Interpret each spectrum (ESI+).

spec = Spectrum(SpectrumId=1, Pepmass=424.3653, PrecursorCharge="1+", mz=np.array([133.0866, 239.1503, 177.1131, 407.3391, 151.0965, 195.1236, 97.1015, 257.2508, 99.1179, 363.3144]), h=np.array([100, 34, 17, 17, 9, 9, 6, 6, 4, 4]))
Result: [M+NH4]+ of C22H46O6; probably Laureth-5, CCCCCCCCCCCCOCCOCCOCCOCCOCCO or a near isomer. (p = 0.76). It comes off at 7.7 min.
Assigned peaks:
  97.1015 C7H13+
  99.1179 C7H15+
  151.0965 C6H15O4+
  195.1236 C8H19O5+
  239.1503 C10H23O6+
  407.3391 C22H47O6+
Ranked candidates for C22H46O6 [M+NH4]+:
  Laureth-5, CCCCCCCCCCCCOCCOCCOCCOCCOCCO (0.76)
  not listed (0.24)

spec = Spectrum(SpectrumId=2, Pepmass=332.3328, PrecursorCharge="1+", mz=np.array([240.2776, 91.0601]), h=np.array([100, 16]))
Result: [M]+ of C23H42N; a weak lead is Benzyl-dimethyl-tetradecylammonium, CCCCCCCCCCCCCC[N+](C)(C)Cc1ccccc1 or something close to it. Much of the strong signal is not assigned to this ion. It comes off at 7.7 min.

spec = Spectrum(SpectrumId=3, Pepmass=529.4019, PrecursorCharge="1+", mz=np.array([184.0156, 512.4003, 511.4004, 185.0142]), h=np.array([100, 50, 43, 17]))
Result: Ion formula C32H53N2O4+; adduct and structure open. A better scan would help confirm this. (p = 0.94). It comes off at 7.7 min.
Assigned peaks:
  512.4003 C32H52N2O3+•

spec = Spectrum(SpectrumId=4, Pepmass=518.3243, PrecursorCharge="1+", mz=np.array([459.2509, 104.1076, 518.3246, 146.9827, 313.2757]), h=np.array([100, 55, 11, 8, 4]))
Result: Likely the lipid LPC 16:0 (C24H50NO7P, [M+Na]+). (p = 0.73). It comes off at 7.7 min.
Assigned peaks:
  104.1076 C5H14NO+
  146.9827 C2H5NaO4P+
  313.2757 C19H37O3+
  459.2509 C21H41NaO7P+
  518.3246 C24H50NNaO7P+ (precursor)

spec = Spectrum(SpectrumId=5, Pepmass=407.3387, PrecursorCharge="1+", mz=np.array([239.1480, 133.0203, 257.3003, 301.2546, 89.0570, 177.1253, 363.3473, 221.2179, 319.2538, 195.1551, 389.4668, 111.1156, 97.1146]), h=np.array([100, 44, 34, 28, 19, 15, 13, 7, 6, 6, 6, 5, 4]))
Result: Ion formula C22H47O6+; adduct and structure open. A better scan would help confirm this. Much of the strong signal is not assigned to this ion. It comes off at 7.8 min.

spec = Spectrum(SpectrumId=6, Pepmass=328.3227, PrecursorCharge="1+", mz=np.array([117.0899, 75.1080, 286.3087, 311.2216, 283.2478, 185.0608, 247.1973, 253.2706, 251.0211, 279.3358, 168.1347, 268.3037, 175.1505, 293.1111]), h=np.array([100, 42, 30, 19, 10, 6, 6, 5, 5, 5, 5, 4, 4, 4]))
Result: Ion formula probably C20H42NO2+. It comes off at 7.8 min.

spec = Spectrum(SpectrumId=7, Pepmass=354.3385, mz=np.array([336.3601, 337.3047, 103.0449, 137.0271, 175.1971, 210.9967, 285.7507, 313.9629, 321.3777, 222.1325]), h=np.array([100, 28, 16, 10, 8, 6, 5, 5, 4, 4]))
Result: Ion formula probably C22H44NO2+. A better scan would help confirm this. Much of the strong signal is not assigned to this ion. It comes off at 7.8 min.

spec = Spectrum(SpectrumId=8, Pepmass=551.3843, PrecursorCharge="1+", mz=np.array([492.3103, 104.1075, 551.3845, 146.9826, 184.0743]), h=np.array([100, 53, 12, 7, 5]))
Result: Ion formula probably C32H52N2NaO4+. This ion alone may not settle the call. (p = 0.76). It comes off at 7.9 min.
Assigned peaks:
  104.1075 C5H14NO+
  184.0743 C10H11NNaO+
  492.3103 C29H43NNaO4+
  551.3845 C32H52N2NaO4+ (precursor)

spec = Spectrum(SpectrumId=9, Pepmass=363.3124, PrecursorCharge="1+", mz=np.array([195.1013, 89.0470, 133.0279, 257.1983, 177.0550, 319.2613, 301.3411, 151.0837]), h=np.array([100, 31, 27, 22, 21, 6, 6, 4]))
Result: Ion formula C20H43O5+; adduct and structure open. A better scan would help confirm this. It comes off at 7.9 min.

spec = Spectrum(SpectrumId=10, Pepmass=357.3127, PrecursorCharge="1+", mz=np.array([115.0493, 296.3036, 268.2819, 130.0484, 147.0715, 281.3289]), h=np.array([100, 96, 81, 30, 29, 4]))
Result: Ion formula C20H41N2O3+; adduct and structure open. A better scan would help confirm this. It comes off at 8.0 min.

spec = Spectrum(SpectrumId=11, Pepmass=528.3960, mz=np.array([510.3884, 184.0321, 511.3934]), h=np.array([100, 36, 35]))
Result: Formula candidates: C35H50N3O+, score 0.38. It comes off at 8.1 min.

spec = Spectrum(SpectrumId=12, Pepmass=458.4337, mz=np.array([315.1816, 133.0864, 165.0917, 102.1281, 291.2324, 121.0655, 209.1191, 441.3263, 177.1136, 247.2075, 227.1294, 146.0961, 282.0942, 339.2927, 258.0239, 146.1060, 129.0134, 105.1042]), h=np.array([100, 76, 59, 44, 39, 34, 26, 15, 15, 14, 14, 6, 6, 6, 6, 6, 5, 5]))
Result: Fragments with one fitting formula: 133.0864 C6H13O3+, 121.0655 C8H9O+, 102.1281 C6H16N+. Commonly read as 133.0864 (polyethylene glycol unit), though other structures fit. It comes off at 8.1 min.

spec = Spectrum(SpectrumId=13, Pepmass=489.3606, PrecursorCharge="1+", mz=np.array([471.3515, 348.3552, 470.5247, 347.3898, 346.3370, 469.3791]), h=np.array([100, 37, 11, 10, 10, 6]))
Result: Ion formula C30H49O5+; adduct and structure open. A better scan would help confirm this. It comes off at 8.1 min.

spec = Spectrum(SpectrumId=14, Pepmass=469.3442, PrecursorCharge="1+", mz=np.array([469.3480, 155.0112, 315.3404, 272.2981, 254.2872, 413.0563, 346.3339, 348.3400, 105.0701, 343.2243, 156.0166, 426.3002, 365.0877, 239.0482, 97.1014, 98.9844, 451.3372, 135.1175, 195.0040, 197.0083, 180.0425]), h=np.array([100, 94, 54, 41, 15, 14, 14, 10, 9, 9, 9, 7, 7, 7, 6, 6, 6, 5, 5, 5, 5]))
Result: Fragments with one fitting formula: 135.1175 C10H15+, 105.0701 C8H9+, 97.1014 C7H13+. It comes off at 8.2 min.

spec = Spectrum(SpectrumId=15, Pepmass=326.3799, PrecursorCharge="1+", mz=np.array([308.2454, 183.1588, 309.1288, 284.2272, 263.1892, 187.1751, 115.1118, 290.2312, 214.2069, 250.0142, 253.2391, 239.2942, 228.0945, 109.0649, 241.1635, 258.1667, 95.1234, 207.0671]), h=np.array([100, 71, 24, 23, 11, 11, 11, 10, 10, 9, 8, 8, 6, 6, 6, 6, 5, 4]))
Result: Ion formula probably C22H48N+. Much of the strong signal is not assigned to this ion. It comes off at 8.3 min.

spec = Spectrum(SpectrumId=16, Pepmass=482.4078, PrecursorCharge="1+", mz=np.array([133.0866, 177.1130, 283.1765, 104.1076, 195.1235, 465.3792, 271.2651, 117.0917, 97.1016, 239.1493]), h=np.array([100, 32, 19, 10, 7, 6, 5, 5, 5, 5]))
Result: C25H56NO7+; most likely C25H52O7 as [M+NH4]+. No structure assigned. (p = 0.86). It comes off at 8.3 min.
Assigned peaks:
  97.1016 C7H13+
  117.0917 C6H13O2+
  195.1235 C8H19O5+
  239.1493 C10H23O6+
  283.1765 C12H27O7+
Ranked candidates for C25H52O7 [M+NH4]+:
  CCCCCCCCCCCCCOCCOCCOCCOCCOCCOCCO (0.20)
  CCCCCCCCCCCC(C)OCCOCCOCCOCCOCCOCCO (in silico) (0.08)
  not listed (0.72)

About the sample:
Organism: Homo sapiens
Mass spectrometer: LTQ Orbitrap Velos
Study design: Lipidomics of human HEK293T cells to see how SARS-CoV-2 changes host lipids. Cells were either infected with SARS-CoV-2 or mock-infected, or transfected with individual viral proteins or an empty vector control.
Sample: strain: HEK293T; treatment: viral protein NSP8 plasmid; material: cells; time: 48 h
Title: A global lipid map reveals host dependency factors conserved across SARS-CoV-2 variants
